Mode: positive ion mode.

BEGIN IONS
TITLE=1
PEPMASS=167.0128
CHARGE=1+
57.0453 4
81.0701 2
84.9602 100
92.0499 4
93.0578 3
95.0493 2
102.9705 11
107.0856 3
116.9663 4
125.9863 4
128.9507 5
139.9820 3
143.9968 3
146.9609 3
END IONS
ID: Likely inorganic or metal-containing ion. Confidence 0.80. It comes off at 480 s.

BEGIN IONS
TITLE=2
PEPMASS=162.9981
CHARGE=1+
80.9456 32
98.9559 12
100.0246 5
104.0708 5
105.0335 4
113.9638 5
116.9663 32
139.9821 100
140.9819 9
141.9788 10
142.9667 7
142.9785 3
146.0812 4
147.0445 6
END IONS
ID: Likely inorganic or metal-containing ion. Confidence 0.80. It comes off at 483 s.

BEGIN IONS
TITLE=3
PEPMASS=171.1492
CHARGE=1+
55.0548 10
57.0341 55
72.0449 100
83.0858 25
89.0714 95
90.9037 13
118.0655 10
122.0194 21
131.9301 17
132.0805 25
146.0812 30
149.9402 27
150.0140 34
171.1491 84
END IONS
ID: C9H19N2O+; most likely C9H18N2O as [M+H]+. No structure assigned. Confidence 0.71. It comes off at 490 s.
Peak formulas, by exact mass: 55.0548 = C4H7+; 57.0341 = C3H5O+; 72.0449 = C3H6NO+ loss of C6H13N; 83.0858 = C6H11+ loss of C3H8N2O; 89.0714 = C3H9N2O+ loss of C6H10; 171.1491 = C9H19N2O+ (precursor)

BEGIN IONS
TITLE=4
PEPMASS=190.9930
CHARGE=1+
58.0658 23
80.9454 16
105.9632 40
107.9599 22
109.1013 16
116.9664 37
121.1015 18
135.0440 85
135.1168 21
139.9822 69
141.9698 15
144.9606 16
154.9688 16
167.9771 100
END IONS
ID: Likely inorganic or metal-containing ion. Confidence 0.80. It comes off at 483 s.

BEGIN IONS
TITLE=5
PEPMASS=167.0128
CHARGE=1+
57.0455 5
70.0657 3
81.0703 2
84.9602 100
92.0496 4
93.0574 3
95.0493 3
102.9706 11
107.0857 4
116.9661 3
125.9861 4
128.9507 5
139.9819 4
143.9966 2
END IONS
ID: Likely inorganic or metal-containing ion. This scan alone may not settle the call. Confidence 0.78. It comes off at 486 s.

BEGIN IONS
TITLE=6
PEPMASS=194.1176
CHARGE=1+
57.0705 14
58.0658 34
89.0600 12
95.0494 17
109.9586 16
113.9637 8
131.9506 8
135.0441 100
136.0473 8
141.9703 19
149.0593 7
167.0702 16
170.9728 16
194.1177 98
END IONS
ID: C11H16NO2+; most likely C11H15NO2 as [M+H]+. No structure assigned. Confidence 0.80. It comes off at 482 s.
Peak formulas, by exact mass: 57.0705 = C4H9+; 58.0658 = C3H8N+; 95.0494 = C6H7O+ loss of C5H9NO; 135.0441 = C8H7O2+ loss of C3H9N; 149.0593 = C9H9O2+ loss of C2H7N; 194.1177 = C11H16NO2+ (precursor)

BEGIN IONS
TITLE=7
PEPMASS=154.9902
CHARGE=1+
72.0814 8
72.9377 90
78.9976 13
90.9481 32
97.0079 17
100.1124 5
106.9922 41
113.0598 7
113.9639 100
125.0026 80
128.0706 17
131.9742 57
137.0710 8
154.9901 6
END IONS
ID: Likely iron adduct ion: FeC4H7N2O+. Confidence 0.90. It comes off at 489 s.

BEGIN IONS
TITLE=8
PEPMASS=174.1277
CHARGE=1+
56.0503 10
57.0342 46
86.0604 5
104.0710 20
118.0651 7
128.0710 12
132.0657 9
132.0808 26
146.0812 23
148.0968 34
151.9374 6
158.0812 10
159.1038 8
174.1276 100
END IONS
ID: Ion formula probably C12H16N+. It comes off at 485 s.

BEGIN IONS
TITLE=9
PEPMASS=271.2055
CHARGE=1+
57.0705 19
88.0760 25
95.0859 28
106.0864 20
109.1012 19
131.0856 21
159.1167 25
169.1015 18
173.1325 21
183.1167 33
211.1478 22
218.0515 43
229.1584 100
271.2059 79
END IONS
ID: Neutral losses: C3H6 to 229.1584. Low-mass fragments fit 173.1325 C13H17+, 169.1015 C13H13+, 159.1167 C12H15+, 131.0856 C10H11+, 109.1012 C8H13+, 95.0859 C7H11+. It comes off at 483 s.

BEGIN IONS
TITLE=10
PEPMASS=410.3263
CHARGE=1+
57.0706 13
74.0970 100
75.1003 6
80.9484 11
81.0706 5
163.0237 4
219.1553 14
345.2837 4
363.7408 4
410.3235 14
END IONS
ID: Ion formula probably C24H44NO4+. Confidence 0.79. It comes off at 479 s.
Peak formulas, by exact mass: 57.0706 = C4H9+; 74.0970 = C4H12N+; 81.0706 = C6H9+; 410.3235 = C24H44NO4+ (precursor)

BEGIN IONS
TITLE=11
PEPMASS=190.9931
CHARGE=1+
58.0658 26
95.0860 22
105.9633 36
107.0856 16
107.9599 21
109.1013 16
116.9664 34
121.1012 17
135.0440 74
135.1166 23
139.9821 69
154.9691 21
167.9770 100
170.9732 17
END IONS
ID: Likely inorganic or metal-containing ion. Confidence 0.80. It comes off at 488 s.

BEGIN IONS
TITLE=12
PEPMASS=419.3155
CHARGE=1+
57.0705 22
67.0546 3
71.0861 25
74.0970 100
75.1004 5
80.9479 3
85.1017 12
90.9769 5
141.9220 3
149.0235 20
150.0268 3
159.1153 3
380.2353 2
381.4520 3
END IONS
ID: Ion formula C26H43O4+; adduct and structure open. Much of the strong signal is not assigned to this ion. It comes off at 478 s.

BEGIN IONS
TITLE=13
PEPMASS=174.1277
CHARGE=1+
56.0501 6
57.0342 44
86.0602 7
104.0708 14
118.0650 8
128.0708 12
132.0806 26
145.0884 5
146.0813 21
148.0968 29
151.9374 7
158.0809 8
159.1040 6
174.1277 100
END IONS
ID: Ion formula probably C12H16N+. It comes off at 478 s.

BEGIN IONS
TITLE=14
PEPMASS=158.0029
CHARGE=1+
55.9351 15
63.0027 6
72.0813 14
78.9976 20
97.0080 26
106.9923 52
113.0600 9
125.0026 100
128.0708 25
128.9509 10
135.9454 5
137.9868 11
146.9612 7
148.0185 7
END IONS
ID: Unknown. It comes off at 483 s.

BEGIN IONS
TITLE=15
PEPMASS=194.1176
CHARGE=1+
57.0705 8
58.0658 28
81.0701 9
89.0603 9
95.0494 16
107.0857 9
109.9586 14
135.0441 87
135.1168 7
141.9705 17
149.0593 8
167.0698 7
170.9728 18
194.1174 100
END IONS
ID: C11H16NO2+; most likely C11H15NO2 as [M+H]+. No structure assigned. Confidence 0.81. It comes off at 493 s.
Peak formulas, by exact mass: 57.0705 = C4H9+; 58.0658 = C3H8N+; 81.0701 = C6H9+; 95.0494 = C6H7O+ loss of C5H9NO; 107.0857 = C8H11+ loss of C3H5NO2; 135.0441 = C8H7O2+ loss of C3H9N; 135.1168 = C10H15+ loss of CHNO2; 149.0593 = C9H9O2+ loss of C2H7N; 194.1174 = C11H16NO2+ (precursor)

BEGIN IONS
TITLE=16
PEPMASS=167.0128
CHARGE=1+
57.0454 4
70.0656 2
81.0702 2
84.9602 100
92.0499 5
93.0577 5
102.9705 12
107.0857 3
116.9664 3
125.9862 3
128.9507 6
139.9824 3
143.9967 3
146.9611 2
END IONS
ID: Likely inorganic or metal-containing ion. Confidence 0.80. It comes off at 492 s.

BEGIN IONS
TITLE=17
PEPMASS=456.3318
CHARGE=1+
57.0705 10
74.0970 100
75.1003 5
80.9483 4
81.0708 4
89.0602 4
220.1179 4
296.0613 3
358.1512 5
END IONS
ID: Ion formula probably C25H46NO6+. This ion alone may not settle the call. Confidence 0.89. It comes off at 477 s.
Peak formulas, by exact mass: 57.0705 = C4H9+; 74.0970 = C4H12N+

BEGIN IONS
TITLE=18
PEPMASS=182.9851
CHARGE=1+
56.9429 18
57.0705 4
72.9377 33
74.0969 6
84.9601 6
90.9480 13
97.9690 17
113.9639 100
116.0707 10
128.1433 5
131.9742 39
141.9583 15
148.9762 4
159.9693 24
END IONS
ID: Likely inorganic or metal-containing ion. Confidence 0.80. It comes off at 484 s.

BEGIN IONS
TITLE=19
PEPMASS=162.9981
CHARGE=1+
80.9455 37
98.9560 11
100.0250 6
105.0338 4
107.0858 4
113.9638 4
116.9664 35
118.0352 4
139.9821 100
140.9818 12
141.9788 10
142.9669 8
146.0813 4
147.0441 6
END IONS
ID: Likely inorganic or metal-containing ion. Confidence 0.80. It comes off at 477 s.

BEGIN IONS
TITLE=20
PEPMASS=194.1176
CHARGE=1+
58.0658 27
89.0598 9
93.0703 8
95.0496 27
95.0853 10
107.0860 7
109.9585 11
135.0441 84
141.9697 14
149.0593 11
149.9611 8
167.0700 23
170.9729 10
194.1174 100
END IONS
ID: C11H16NO2+; most likely C11H15NO2 as [M+H]+. No structure assigned. Confidence 0.81. It comes off at 476 s.
Peak formulas, by exact mass: 58.0658 = C3H8N+; 93.0703 = C7H9+; 95.0496 = C6H7O+ loss of C5H9NO; 95.0853 = C7H11+ loss of C4H5NO2; 107.0860 = C8H11+ loss of C3H5NO2; 135.0441 = C8H7O2+ loss of C3H9N; 149.0593 = C9H9O2+ loss of C2H7N; 194.1174 = C11H16NO2+ (precursor)
Ranked candidates for C11H15NO2 [M+H]+: 0.06 1,3-Benzodioxolylbutanamine, CCC(N)Cc1ccc2c(c1)OCO2; 0.04 CNC(C)Cc1cccc(C(=O)O)c1 (in silico); 0.90 something else

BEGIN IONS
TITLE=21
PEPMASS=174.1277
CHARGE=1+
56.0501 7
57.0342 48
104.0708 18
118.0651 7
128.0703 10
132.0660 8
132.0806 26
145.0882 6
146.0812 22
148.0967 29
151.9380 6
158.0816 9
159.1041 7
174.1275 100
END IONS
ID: Ion formula probably C12H16N+. It comes off at 491 s.

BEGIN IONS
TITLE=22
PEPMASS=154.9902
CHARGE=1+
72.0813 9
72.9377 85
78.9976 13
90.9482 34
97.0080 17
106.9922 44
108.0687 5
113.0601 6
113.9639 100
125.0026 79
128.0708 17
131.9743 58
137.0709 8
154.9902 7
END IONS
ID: Likely iron adduct ion: FeC4H7N2O+. Confidence 0.90. It comes off at 478 s.

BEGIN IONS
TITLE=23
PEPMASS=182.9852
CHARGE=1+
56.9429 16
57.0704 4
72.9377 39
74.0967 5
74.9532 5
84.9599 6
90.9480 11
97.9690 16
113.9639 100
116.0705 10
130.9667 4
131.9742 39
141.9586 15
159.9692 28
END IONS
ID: Likely inorganic or metal-containing ion. Confidence 0.80. It comes off at 489 s.

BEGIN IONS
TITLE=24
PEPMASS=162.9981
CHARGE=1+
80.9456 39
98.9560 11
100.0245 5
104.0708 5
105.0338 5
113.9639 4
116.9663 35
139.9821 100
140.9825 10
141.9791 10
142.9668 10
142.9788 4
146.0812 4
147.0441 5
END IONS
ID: Likely inorganic or metal-containing ion. Confidence 0.80. It comes off at 488 s.

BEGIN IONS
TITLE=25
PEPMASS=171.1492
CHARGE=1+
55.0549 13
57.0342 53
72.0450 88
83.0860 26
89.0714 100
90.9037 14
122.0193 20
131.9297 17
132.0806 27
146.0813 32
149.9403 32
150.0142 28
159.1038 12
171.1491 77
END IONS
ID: C9H19N2O+; most likely C9H18N2O as [M+H]+. No structure assigned. Confidence 0.81. It comes off at 479 s.
Peak formulas, by exact mass: 55.0549 = C4H7+; 57.0342 = C3H5O+; 72.0450 = C3H6NO+ loss of C6H13N; 83.0860 = C6H11+ loss of C3H8N2O; 89.0714 = C3H9N2O+ loss of C6H10; 171.1491 = C9H19N2O+ (precursor)

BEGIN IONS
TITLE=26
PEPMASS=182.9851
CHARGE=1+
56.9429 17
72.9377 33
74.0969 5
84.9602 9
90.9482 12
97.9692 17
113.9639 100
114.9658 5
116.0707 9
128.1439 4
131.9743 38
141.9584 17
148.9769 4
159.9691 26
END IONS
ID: Likely inorganic or metal-containing ion. Confidence 0.80. It comes off at 478 s.

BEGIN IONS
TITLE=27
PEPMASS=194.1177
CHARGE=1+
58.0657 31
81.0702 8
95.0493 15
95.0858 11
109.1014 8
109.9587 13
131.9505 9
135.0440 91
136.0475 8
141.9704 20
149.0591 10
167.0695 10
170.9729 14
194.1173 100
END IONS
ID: C11H16NO2+; most likely C11H15NO2 as [M+H]+. No structure assigned. Confidence 0.81. It comes off at 488 s.
Peak formulas, by exact mass: 58.0657 = C3H8N+; 81.0702 = C6H9+; 95.0493 = C6H7O+ loss of C5H9NO; 95.0858 = C7H11+ loss of C4H5NO2; 109.1014 = C8H13+ loss of C3H3NO2; 135.0440 = C8H7O2+ loss of C3H9N; 149.0591 = C9H9O2+ loss of C2H7N; 194.1173 = C11H16NO2+ (precursor)

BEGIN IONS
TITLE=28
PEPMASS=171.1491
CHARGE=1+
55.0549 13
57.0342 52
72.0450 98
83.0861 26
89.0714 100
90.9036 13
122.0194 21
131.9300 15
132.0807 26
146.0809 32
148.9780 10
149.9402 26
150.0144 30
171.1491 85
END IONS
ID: C9H19N2O+; most likely C9H18N2O as [M+H]+. No structure assigned. Confidence 0.72. It comes off at 484 s.
Peak formulas, by exact mass: 55.0549 = C4H7+; 57.0342 = C3H5O+; 72.0450 = C3H6NO+ loss of C6H13N; 83.0861 = C6H11+ loss of C3H8N2O; 89.0714 = C3H9N2O+ loss of C6H10; 171.1491 = C9H19N2O+ (precursor)

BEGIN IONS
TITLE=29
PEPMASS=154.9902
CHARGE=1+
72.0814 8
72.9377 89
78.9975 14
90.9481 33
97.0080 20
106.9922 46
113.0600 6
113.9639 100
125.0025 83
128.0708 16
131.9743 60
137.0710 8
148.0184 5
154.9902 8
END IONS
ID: Likely iron adduct ion: FeC4H7N2O+. Confidence 0.90. It comes off at 483 s.

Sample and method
Source given for the study: environmental samples
Acquired on: Q Exactive HF
Study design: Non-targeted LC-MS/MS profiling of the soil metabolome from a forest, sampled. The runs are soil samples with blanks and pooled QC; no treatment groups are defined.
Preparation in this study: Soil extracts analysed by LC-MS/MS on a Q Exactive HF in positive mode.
Setting: forest
Material: forest soil
Method: positive mode LC-MS/MS, Q Exactive HF
Dataset: Tuebingen Forest Soil Meta-Metabolome
Accession: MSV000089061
